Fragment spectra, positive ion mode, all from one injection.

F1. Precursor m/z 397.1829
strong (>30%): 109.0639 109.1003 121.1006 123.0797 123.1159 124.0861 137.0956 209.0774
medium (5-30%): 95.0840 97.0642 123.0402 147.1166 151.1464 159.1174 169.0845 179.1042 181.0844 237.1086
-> Small ions: 151.1464 C11H19+, 137.0956 C9H13O+, 124.0861 C6H10N3+, 123.1159 C9H15+, 121.1006 C9H13+, 109.1003 C8H13+, 109.0639 C7H9O+, 97.0642 C6H9O+. It comes off at 10.9 min.

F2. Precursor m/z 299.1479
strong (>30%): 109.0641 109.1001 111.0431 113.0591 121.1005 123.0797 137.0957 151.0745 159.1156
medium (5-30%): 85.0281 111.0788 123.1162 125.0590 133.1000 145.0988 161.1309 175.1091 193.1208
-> Best ion formula, uncertain: C15H23O6+. It comes off at 10.8 min.
Assigned peaks: 85.0281 C4H5O2+ | 109.0641 C7H9O+ | 109.1001 C8H13+ | 111.0431 C6H7O2+ | 111.0788 C7H11O+ | 113.0591 C6H9O2+ | 121.1005 C9H13+ | 123.1162 C9H15+ | 125.0590 C7H9O2+ | 133.1000 C10H13+ | 137.0957 C9H13O+ | 151.0745 C9H11O2+ | 159.1156 C12H15+ | 161.1309 C12H17+ | 193.1208 C12H17O2+

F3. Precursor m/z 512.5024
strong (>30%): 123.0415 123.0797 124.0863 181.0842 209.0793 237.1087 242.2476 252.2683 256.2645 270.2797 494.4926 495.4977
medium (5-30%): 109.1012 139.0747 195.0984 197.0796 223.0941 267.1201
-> Best ion formula, uncertain: C32H66NO3+. It comes off at 10.7 min.

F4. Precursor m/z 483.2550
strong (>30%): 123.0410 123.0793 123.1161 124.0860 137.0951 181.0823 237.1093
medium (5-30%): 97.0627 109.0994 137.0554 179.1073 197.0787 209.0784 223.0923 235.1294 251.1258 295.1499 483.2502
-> Small ions: 137.0951 C9H13O+, 124.0860 C6H10N3+, 123.1161 C9H15+. Ranked ion formulas (unconfirmed): C21H35N6O7+ (91% of fragment height). It comes off at 10.7 min.

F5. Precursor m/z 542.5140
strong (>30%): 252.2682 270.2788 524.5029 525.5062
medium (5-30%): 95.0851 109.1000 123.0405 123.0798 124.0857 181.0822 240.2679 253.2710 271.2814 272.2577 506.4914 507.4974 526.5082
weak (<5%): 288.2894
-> The ion is C33H68NO4+. This scan alone may not settle the call. It comes off at 10.7 min.

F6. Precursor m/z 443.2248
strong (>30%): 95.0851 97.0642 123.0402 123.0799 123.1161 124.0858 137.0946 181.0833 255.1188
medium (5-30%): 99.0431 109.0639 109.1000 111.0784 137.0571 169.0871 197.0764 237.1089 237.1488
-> Best ion formula, uncertain: C20H36NaO9+. This scan alone may not settle the call. It comes off at 11.1 min.
Assigned peaks: 95.0851 C7H11+ | 97.0642 C6H9O+ | 99.0431 C5H7O2+ | 109.0639 C7H9O+ | 109.1000 C8H13+ | 123.1161 C9H15+ | 137.0946 C9H13O+

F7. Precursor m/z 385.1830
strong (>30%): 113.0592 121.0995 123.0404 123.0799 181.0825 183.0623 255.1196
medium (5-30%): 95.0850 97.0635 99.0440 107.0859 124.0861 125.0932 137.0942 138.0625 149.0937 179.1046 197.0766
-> Small ions: 113.0592 C6H9O2+, 99.0440 C5H7O2+, 95.0850 C7H11+. It comes off at 11.4 min.

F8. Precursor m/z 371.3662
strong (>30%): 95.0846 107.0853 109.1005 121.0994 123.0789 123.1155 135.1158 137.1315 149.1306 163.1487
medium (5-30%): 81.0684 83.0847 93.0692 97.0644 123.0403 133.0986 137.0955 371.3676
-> The ion is C27H47+. Likely class: Steroids and steroid derivatives. This scan alone may not settle the call. It comes off at 11.1 min.
Assigned peaks: 81.0684 C6H9+ | 83.0847 C6H11+ | 93.0692 C7H9+ | 95.0846 C7H11+ | 107.0853 C8H11+ | 109.1005 C8H13+ | 121.0994 C9H13+ | 123.1155 C9H15+ | 135.1158 C10H15+ | 137.1315 C10H17+ | 149.1306 C11H17+ | 371.3676 C27H47+ (precursor)

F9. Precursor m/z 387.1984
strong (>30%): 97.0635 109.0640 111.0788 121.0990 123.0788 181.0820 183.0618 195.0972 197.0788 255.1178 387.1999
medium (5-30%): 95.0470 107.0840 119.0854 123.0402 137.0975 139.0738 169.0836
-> Small ions: 109.0640 C7H9O+. It comes off at 10.7 min.

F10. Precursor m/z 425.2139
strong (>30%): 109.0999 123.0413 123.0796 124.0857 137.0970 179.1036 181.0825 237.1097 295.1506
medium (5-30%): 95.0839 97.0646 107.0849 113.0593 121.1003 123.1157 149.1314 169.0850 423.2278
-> Likely formula C20H34O8 ([M+Na]+, ion C20H34NaO8+). This scan alone may not settle the call. It comes off at 11.2 min.
Assigned peaks: 95.0839 C7H11+ | 97.0646 C6H9O+ | 107.0849 C8H11+ | 109.0999 C8H13+ | 113.0593 C6H9O2+ | 121.1003 C9H13+ | 123.1157 C9H15+ | 149.1314 C11H17+ | 169.0850 C9H13O3+ | 179.1036 C9H16NaO2+ | 295.1506 C16H23O5+

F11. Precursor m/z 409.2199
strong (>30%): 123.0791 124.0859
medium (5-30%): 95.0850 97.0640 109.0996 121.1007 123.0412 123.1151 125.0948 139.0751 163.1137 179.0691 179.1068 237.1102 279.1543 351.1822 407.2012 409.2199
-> Small ions: 125.0948 C8H13O+, 124.0859 C6H10N3+, 121.1007 C9H13+, 97.0640 C6H9O+, 95.0850 C7H11+. It comes off at 11.4 min.

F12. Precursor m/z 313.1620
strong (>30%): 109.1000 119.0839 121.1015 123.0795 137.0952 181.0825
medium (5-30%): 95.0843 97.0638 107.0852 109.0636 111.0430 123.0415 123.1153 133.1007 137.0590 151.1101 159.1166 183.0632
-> Best ion formula, uncertain: C14H26NaO6+. Another ion of the same compound would help confirm this. It comes off at 11.1 min.
Assigned peaks: 95.0843 C7H11+ | 97.0638 C6H9O+ | 107.0852 C8H11+ | 109.0636 C7H9O+ | 109.1000 C8H13+ | 111.0430 C6H7O2+ | 119.0839 C9H11+ | 123.1153 C9H15+ | 133.1007 C10H13+ | 137.0952 C9H13O+ | 151.1101 C10H15O+

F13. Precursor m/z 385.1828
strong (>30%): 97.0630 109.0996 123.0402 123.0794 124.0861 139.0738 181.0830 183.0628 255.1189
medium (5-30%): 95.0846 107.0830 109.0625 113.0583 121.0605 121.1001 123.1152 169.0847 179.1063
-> Small ions: 124.0861 C6H10N3+, 121.1001 C9H13+, 95.0846 C7H11+. It comes off at 10.9 min.

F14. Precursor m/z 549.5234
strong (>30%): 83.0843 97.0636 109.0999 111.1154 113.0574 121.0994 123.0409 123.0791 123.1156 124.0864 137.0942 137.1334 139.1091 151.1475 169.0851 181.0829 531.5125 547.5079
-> Small ions: 169.0851 C9H13O3+, 151.1475 C11H19+, 123.1156 C9H15+, 111.1154 C8H15+, 109.0999 C8H13+, 83.0843 C6H11+. It comes off at 10.9 min.

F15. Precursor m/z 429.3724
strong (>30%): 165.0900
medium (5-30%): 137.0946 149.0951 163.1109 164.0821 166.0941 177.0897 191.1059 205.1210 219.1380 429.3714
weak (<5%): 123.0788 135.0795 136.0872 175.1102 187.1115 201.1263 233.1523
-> Likely formula C29H48O2 ([M+H]+, ion C29H49O2+). It comes off at 10.9 min.
Ranked candidates for C29H48O2 [M+H]+: C=C(C)CCCC(C)CCCC(C)CCCC1(C)CCc2c(C)c(O)c(C)c(C)c2O1 0.30 | C=C(C)C(CCC(C)CCCC(C)C)CCC1(C)CCc2c(C)c(O)c(C)c(C)c2O1 0.03 | not listed 0.67
Assigned peaks: 137.0946 C9H13O+ | 149.0951 C10H13O+ | 163.1109 C11H15O+ | 164.0821 C10H12O2+• | 165.0900 C10H13O2+ | 177.0897 C11H13O2+ | 191.1059 C12H15O2+ | 205.1210 C13H17O2+ | 429.3714 C29H49O2+ (precursor)

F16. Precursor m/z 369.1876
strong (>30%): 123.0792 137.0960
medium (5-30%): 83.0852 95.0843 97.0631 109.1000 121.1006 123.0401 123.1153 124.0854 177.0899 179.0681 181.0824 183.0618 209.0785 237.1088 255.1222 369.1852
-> Likely formula C17H30O7 ([M+Na]+, ion C17H30NaO7+). This scan alone may not settle the call. It comes off at 10.7 min.
Assigned peaks: 83.0852 C6H11+ | 95.0843 C7H11+ | 97.0631 C6H9O+ | 109.1000 C8H13+ | 121.1006 C9H13+ | 123.1153 C9H15+ | 137.0960 C9H13O+ | 177.0899 C11H13O2+ | 179.0681 C10H11O3+ | 183.0618 C7H12NaO4+ | 369.1852 C17H30NaO7+ (precursor)

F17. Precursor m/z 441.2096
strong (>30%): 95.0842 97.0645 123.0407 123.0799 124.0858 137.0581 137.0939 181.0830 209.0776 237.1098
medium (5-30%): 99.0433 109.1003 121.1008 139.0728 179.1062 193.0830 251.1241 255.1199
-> Likely formula C20H34O9 ([M+Na]+, ion C20H34NaO9+). This scan alone may not settle the call. It comes off at 11.1 min.
Assigned peaks: 95.0842 C7H11+ | 97.0645 C6H9O+ | 99.0433 C5H7O2+ | 109.1003 C8H13+ | 121.1008 C9H13+ | 139.0728 C6H12NaO2+ | 179.1062 C11H15O2+ | 193.0830 C9H14NaO3+ | 251.1241 C12H20NaO4+

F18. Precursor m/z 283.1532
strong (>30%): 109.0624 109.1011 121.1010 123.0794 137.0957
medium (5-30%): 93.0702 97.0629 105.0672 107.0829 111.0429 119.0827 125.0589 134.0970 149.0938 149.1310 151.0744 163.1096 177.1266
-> Likely artemisinin, CC1CCC2C(C)C(=O)OC3OC4(C)CCC1C32OO4 (C15H22O5, [M+H]+). It comes off at 11.2 min.
Ranked candidates for C15H22O5 [M+H]+: artemisinin, CC1CCC2C(C)C(=O)OC3OC4(C)CCC1C32OO4 0.71 | CC1CCC2CC(=O)OC3(C)OC4(C)CCC1C23OO4 0.05 | CC1CCC23OOC(C)(O2)C2OC3(C1)C(C)C(=O)C2C 0.04 | CC1COC2OC3(C)CCC4C(C)C(=O)CC1C24OO3 0.03 | not listed 0.17
Assigned peaks: 109.1011 C8H13+ | 111.0429 C6H7O2+ | 121.1010 C9H13+ | 125.0589 C7H9O2+ | 137.0957 C9H13O+ | 149.1310 C11H17+ | 151.0744 C9H11O2+ | 163.1096 C11H15O+ | 177.1266 C12H17O+

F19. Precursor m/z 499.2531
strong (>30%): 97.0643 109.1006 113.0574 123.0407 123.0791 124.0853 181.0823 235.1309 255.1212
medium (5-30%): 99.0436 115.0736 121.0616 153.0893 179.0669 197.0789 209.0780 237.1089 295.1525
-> Best ion formula, uncertain: C23H40NaO10+. It comes off at 11.2 min.
Assigned peaks: 97.0643 C6H9O+ | 99.0436 C5H7O2+ | 109.1006 C8H13+ | 113.0574 C4H10NaO2+ | 115.0736 C6H11O2+ | 121.0616 C6H10NaO+ | 153.0893 C9H13O2+ | 179.0669 C8H12NaO3+ | 235.1309 C14H19O3+ | 295.1525 C16H23O5+

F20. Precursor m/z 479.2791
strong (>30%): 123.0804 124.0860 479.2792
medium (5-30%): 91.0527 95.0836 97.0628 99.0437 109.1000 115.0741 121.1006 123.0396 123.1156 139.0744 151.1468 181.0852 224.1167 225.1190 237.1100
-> Small ions: 151.1468 C11H19+, 124.0860 C6H10N3+, 123.1156 C9H15+, 121.1006 C9H13+, 109.1000 C8H13+, 99.0437 C5H7O2+. It comes off at 11.0 min.

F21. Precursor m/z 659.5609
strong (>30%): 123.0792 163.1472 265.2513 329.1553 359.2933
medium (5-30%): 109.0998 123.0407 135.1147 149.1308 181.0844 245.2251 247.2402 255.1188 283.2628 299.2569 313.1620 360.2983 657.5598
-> Best ion formula, uncertain: C42H75O5+. It comes off at 11.1 min.

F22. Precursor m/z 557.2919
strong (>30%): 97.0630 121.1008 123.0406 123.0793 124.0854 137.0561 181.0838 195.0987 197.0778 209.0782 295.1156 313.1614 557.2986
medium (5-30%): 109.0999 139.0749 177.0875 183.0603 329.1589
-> Small ions: 139.0749 C8H11O2+, 124.0854 C6H10N3+, 121.1008 C9H13+, 109.0999 C8H13+. It comes off at 10.9 min.

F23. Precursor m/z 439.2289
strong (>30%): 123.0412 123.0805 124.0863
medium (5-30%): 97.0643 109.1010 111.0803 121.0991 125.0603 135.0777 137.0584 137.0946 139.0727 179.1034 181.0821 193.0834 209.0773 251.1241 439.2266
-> Small ions: 124.0863 C6H10N3+, 97.0643 C6H9O+. It comes off at 11.4 min.

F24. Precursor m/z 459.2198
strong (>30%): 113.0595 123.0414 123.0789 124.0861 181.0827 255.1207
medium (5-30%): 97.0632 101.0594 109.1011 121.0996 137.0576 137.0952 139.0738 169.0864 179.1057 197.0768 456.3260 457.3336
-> Best ion formula, uncertain: C20H36NaO10+. Another ion of the same compound would help confirm this. It comes off at 11.3 min.
Assigned peaks: 97.0632 C6H9O+ | 101.0594 C5H9O2+ | 109.1011 C8H13+ | 113.0595 C6H9O2+ | 121.0996 C9H13+ | 137.0952 C9H13O+ | 139.0738 C8H11O2+ | 179.1057 C11H15O2+

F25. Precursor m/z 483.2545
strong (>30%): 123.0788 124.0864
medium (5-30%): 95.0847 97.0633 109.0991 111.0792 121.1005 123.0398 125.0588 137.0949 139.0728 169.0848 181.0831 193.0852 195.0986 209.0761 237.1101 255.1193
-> Small ions: 137.0949 C9H13O+, 125.0588 C7H9O2+, 121.1005 C9H13+, 95.0847 C7H11+. It comes off at 11.2 min.

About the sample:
Source given for the study: Homo sapiens
Acquired on: maXis
Study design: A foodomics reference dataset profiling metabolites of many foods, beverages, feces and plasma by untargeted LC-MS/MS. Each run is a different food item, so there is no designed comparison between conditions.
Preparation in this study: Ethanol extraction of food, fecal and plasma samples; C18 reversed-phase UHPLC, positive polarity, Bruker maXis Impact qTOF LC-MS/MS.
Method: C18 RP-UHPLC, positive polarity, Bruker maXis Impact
Extract: ethanol
Dataset: CIAO C18-LC-MS/MS Positive Polarity
